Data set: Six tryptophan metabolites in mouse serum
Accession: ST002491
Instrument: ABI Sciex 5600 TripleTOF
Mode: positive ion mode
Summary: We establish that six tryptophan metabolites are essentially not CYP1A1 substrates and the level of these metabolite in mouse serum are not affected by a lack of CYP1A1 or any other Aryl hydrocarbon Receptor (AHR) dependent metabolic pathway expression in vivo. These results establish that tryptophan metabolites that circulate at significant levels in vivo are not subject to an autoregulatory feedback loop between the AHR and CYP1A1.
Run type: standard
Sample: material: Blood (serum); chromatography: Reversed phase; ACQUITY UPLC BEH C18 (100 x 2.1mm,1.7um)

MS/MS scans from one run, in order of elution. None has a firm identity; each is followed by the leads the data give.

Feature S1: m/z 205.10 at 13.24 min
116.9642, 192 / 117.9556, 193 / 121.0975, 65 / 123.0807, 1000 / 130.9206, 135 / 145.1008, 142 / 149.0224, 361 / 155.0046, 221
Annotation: No formula scored well. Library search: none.

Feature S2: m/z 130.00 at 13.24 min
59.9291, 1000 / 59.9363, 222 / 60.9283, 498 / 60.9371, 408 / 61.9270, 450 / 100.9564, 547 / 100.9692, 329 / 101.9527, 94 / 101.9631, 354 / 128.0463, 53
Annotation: Likely inorganic or metal-containing ion. (p = 0.80)

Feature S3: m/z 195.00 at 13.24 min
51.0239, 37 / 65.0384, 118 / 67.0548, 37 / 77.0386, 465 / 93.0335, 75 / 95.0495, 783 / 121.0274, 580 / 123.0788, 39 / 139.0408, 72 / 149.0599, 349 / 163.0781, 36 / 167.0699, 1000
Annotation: No formula scored well. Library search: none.

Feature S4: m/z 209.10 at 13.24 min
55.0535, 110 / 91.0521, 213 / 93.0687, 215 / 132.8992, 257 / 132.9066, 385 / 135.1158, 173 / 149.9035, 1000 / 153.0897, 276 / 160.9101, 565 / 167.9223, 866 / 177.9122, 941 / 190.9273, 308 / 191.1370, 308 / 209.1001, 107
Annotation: Likely inorganic or metal-containing ion. (p = 0.80)

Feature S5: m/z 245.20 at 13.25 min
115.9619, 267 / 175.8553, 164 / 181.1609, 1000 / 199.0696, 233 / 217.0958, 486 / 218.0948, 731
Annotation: Likely inorganic or metal-containing ion. A better scan would help confirm this. (p = 0.78)

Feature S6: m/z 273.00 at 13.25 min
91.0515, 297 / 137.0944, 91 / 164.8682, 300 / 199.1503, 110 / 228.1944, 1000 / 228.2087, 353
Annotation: Likely inorganic or metal-containing ion. A better scan would help confirm this. (p = 0.78)

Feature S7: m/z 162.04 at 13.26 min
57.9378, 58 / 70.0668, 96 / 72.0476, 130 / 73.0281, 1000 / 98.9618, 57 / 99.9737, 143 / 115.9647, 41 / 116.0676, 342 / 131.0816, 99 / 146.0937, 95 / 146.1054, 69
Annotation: No formula scored well. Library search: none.

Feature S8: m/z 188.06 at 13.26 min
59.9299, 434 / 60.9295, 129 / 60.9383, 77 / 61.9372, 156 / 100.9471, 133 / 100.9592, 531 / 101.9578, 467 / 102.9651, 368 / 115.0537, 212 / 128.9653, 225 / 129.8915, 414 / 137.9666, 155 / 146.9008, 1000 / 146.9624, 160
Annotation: Likely inorganic or metal-containing ion. (p = 0.80)

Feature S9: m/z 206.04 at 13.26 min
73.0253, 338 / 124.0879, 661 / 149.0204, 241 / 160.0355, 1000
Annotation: Likely siloxane background ion. A better scan would help confirm this. (p = 0.93)

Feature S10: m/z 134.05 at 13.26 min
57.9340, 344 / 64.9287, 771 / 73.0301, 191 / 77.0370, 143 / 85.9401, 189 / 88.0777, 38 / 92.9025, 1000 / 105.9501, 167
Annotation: Likely inorganic or metal-containing ion. A better scan would help confirm this. (p = 0.78)

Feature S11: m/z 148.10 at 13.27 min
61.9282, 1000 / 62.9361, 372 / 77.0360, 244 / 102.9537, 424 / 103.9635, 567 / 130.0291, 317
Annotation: Likely inorganic or metal-containing ion. (p = 0.80)

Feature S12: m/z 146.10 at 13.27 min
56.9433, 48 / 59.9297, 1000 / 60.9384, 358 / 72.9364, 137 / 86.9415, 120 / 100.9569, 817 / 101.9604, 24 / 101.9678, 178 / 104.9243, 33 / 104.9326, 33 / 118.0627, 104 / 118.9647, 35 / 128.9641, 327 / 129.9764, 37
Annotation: Likely inorganic or metal-containing ion. (p = 0.80)

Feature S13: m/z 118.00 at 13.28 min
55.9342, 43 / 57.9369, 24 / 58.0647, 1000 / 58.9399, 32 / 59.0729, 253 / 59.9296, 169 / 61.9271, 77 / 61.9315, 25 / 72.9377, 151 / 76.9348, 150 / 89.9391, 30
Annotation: Likely inorganic or metal-containing ion. A better scan would help confirm this. (p = 0.78)

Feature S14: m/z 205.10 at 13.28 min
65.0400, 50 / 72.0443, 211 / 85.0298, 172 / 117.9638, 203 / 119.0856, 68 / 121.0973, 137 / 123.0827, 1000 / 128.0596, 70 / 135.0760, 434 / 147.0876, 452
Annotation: No formula scored well. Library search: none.

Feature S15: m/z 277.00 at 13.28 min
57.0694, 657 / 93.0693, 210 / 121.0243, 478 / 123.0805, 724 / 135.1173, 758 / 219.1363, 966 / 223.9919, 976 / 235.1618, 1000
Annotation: No formula scored well. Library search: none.

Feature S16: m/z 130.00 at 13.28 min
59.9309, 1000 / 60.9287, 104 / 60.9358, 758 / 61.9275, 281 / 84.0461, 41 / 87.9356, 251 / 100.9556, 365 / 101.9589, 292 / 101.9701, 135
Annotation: Likely inorganic or metal-containing ion. (p = 0.80)

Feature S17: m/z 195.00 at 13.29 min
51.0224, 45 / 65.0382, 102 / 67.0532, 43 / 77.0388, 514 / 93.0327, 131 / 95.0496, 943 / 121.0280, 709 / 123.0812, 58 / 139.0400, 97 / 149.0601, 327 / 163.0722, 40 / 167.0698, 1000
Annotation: No formula scored well. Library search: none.

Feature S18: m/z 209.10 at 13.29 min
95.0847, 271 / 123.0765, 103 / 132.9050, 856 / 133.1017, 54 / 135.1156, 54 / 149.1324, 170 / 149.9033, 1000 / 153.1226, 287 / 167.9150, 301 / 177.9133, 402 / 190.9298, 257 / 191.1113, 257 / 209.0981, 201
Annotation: Likely inorganic or metal-containing ion. (p = 0.80)

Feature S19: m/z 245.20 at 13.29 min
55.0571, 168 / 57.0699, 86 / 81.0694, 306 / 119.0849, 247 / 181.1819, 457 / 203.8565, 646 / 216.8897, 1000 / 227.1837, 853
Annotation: Likely inorganic or metal-containing ion. A better scan would help confirm this. (p = 0.78)

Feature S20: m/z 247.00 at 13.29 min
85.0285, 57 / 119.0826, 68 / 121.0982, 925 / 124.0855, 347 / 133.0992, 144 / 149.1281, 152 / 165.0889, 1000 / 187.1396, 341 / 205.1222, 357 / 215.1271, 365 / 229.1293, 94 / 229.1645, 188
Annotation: Likely inorganic or metal-containing ion. A better scan would help confirm this. (p = 0.78)

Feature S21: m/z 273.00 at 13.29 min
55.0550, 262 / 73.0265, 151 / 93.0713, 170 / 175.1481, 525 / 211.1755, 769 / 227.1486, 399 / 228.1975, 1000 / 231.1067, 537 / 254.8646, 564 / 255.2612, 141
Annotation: Likely inorganic or metal-containing ion. A better scan would help confirm this. (p = 0.78)

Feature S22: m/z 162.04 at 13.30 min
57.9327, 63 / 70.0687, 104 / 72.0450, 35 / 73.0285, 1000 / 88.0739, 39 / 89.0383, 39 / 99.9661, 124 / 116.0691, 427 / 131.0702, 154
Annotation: No formula scored well. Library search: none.

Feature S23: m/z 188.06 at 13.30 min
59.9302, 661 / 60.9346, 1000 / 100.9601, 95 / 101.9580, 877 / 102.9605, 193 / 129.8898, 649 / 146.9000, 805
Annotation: Likely inorganic or metal-containing ion. (p = 0.80)

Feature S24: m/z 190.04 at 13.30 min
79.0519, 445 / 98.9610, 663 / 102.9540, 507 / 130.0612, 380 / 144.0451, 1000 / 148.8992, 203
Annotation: Likely inorganic or metal-containing ion. A better scan would help confirm this. (p = 0.78)

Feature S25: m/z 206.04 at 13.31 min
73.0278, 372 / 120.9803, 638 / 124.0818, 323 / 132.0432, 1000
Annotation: Likely inorganic or metal-containing ion. A better scan would help confirm this. (p = 0.78)

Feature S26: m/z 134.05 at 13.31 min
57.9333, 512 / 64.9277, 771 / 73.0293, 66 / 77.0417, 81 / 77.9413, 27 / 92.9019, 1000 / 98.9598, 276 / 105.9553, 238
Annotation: Likely inorganic or metal-containing ion. (p = 0.80)

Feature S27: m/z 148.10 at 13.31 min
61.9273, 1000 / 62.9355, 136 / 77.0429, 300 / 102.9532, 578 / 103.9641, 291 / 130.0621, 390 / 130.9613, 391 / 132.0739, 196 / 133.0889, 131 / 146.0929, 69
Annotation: Likely inorganic or metal-containing ion. (p = 0.80)

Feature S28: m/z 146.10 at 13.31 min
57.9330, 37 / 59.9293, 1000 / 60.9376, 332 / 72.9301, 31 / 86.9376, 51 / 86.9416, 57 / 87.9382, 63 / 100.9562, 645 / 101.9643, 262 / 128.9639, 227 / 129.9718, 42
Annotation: Likely inorganic or metal-containing ion. (p = 0.80)

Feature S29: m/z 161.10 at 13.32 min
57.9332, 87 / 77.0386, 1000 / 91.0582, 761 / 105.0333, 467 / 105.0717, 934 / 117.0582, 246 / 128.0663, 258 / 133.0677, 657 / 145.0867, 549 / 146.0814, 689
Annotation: No formula scored well. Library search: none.
